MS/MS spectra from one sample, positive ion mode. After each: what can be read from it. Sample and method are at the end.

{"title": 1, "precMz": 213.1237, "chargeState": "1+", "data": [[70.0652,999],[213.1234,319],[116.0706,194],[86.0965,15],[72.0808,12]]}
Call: [M+H]+ of C10H16N2O3; probably Pro-Pro, O=C(O)C1CCCN1C(=O)C1CCCN1 or a near isomer. Likely class: Carboxylic acids and derivatives. Elutes at 3.4 min.
Structure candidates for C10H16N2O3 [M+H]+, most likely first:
  Pro-Pro, O=C(O)C1CCCN1C(=O)C1CCCN1 77%
  none of these 23%
Peak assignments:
  70.0652: C4H8N+
  116.0706: C5H10NO2+ loss of C5H7NO
  213.1234: C10H17N2O3+ (precursor)

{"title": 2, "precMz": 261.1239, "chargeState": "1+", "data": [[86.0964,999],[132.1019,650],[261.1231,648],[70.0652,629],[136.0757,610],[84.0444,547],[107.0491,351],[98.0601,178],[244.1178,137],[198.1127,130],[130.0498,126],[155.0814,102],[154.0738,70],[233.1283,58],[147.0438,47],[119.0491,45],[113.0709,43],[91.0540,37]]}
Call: [M+H]+ of C14H16N2O3; probably cyclo(tyrosyl-prolyl), O=C1NC(Cc2ccc(O)cc2)C(=O)N2CCCC12 or a near isomer. Likely class: Carboxylic acids and derivatives. Elutes at 3.3 min.
Structure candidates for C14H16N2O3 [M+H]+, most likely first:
  cyclo(tyrosyl-prolyl), O=C1NC(Cc2ccc(O)cc2)C(=O)N2CCCC12 86%
  O=C1NC2CCCN(C2=O)C1Cc1ccc(O)cc1 5%
  none of these 9%
Peak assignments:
  70.0652: C4H8N+
  84.0444: C4H6NO+
  86.0964: C5H12N+
  98.0601: C5H8NO+
  107.0491: C7H7O+
  113.0709: C5H9N2O+
  119.0491: C8H7O+
  130.0498: C5H8NO3+
  136.0757: C8H10NO+
  147.0438: C9H7O2+
  155.0814: C7H11N2O2+
  233.1283: C13H17N2O2+ loss of CO
  261.1231: C14H17N2O3+ (precursor)

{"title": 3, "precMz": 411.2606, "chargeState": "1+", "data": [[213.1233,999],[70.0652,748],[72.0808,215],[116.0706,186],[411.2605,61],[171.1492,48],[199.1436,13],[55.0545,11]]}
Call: [M+H]+ of C20H34N4O5; probably CC(C)C(N)C(=O)NC(C(=O)N1CCCC1C(=O)N1CCCC1C(=O)O)C(C)C or a near isomer. Likely class: Polypeptides. Elutes at 3.3 min.
Structure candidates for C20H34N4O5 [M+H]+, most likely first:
  CC(C)C(N)C(=O)NC(C(=O)N1CCCC1C(=O)N1CCCC1C(=O)O)C(C)C 75%
  none of these 25%
Peak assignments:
  70.0652: C4H8N+
  72.0808: C4H10N+
  116.0706: C5H10NO2+
  171.1492: C9H19N2O+
  213.1233: C10H17N2O3+
  411.2605: C20H35N4O5+ (precursor)

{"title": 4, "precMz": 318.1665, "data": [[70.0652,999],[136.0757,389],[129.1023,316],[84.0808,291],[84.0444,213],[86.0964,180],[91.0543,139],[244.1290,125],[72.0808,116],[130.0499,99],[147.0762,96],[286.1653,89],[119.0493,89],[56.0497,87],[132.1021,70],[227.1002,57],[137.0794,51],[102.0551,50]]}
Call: Ion C13H24N3O6+, likely [M+H]+ of C13H23N3O6; structure open. This scan alone may not settle the call. Elutes at 3.2 min.
Structure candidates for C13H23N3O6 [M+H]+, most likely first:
  Glu-Gly-Leu, CC(C)CC(NC(=O)CNC(=O)C(N)CCC(=O)O)C(=O)O 13%
  Glu-Gly-Ile, CCC(C)C(NC(=O)CNC(=O)C(N)CCC(=O)O)C(=O)O 7%
  none of these 80%
Peak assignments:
  56.0497: C3H6N+
  70.0652: C4H8N+
  72.0808: C4H10N+
  84.0444: C4H6NO+
  84.0808: C5H10N+
  86.0964: C5H12N+
  91.0543: C7H7+
  102.0551: C4H8NO2+
  119.0493: C8H7O+
  129.1023: C6H13N2O+
  130.0499: C5H8NO3+
  132.1021: C6H14NO2+
  136.0757: C8H10NO+
  147.0762: C5H11N2O3+
  244.1290: C10H18N3O4+ loss of C3H6O2

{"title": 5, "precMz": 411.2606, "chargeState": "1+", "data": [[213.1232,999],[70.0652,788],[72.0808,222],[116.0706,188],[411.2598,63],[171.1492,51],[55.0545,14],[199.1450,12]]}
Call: [M+H]+ of C20H34N4O5; probably CC(C)C(N)C(=O)NC(C(=O)N1CCCC1C(=O)N1CCCC1C(=O)O)C(C)C or a near isomer. Likely class: Polypeptides. Elutes at 3.4 min.
Structure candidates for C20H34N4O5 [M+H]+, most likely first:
  CC(C)C(N)C(=O)NC(C(=O)N1CCCC1C(=O)N1CCCC1C(=O)O)C(C)C 75%
  none of these 25%
Peak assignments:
  70.0652: C4H8N+
  72.0808: C4H10N+
  116.0706: C5H10NO2+
  171.1492: C9H19N2O+
  213.1232: C10H17N2O3+
  411.2598: C20H35N4O5+ (precursor)

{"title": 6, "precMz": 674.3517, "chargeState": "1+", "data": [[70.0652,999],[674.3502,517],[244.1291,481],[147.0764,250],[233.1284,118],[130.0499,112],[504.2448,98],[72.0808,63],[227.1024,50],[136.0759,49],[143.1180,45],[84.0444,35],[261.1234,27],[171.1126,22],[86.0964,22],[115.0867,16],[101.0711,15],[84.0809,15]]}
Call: Tentatively CC(N)C(=O)NC(C(=O)N1CCCC1C(=O)NC(Cc1ccc(O)cc1)C(=O)N1CCCC1C(=O)NC(CCC(N)=O)C(=O)O)C(C)C or a related isomer (C32H47N7O9, [M+H]+). Likely class: Carboxylic acids and derivatives. Elutes at 3.4 min.
Structure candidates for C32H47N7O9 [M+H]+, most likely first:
  CC(N)C(=O)NC(C(=O)N1CCCC1C(=O)NC(Cc1ccc(O)cc1)C(=O)N1CCCC1C(=O)NC(CCC(N)=O)C(=O)O)C(C)C 56%
  none of these 44%
Peak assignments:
  70.0652: C4H8N+
  72.0808: C4H10N+
  130.0499: C5H8NO3+
  136.0759: C8H10NO+
  143.1180: C7H15N2O+
  147.0764: C5H11N2O3+
  227.1024: C10H15N2O4+
  233.1284: C13H17N2O2+
  244.1291: C10H18N3O4+
  504.2448: C24H34N5O7+
  674.3502: C32H48N7O9+ (precursor)

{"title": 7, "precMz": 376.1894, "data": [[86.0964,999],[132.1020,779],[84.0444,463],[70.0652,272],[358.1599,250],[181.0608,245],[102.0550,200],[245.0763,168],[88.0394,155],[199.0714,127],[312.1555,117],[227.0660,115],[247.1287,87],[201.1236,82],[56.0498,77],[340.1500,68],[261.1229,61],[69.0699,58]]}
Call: Best ion formula, uncertain: C16H30N3O5S+. This scan alone may not settle the call. Elutes at 3.1 min.
Peak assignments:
  56.0498: C3H6N+
  69.0699: C5H9+
  70.0652: C4H8N+
  84.0444: C4H6NO+
  86.0964: C5H12N+
  88.0394: C3H6NO2+
  102.0550: C4H8NO2+
  132.1020: C6H14NO2+
  181.0608: C8H9N2O3+
  199.0714: C8H11N2O4+
  201.1236: C9H17N2O3+
  227.0660: C9H11N2O5+
  247.1287: C10H19N2O5+
  261.1229: C14H17N2O3+
  312.1555: C14H22N3O5+ loss of C2H8S

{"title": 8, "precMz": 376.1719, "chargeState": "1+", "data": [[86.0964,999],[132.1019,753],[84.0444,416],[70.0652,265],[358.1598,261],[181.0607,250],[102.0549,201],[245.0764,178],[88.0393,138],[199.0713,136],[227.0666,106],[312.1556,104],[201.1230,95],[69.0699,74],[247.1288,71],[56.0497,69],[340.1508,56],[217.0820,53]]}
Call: Tentatively Glu-Asp-Ile, CCC(C)C(NC(=O)C(CC(=O)O)NC(=O)C(N)CCC(=O)O)C(=O)O or a related isomer (C15H25N3O8, [M+H]+). Elutes at 3.1 min.
Structure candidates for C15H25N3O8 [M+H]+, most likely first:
  Glu-Asp-Ile, CCC(C)C(NC(=O)C(CC(=O)O)NC(=O)C(N)CCC(=O)O)C(=O)O 28%
  Glu-Asp-Leu, CC(C)CC(NC(=O)C(CC(=O)O)NC(=O)C(N)CCC(=O)O)C(=O)O 5%
  none of these 67%
Peak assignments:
  56.0497: C3H6N+
  69.0699: C5H9+
  70.0652: C4H8N+
  84.0444: C4H6NO+
  86.0964: C5H12N+
  88.0393: C3H6NO2+
  102.0549: C4H8NO2+
  132.1019: C6H14NO2+
  181.0607: C8H9N2O3+
  199.0713: C8H11N2O4+
  201.1230: C9H17N2O3+
  217.0820: C8H13N2O5+
  227.0666: C9H11N2O5+
  245.0764: C9H13N2O6+
  247.1288: C10H19N2O5+
  312.1556: C14H22N3O5+ loss of CH2O2 + H2O
  340.1508: C15H22N3O6+ loss of 2 H2O
  358.1598: C15H24N3O7+ loss of H2O

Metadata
Species: Pseudomonas aeruginosa
Mass spectrometer: Q Exactive
Preparation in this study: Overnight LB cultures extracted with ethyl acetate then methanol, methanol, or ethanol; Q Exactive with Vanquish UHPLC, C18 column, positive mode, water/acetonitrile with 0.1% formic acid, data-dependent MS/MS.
Strain: isolate VVP10
Medium: Lysogeny Broth (LB)
Extract: methanol
Health: cystic fibrosis clinical isolate
Material: culture
Project: P aeruginosa specialized metabolome
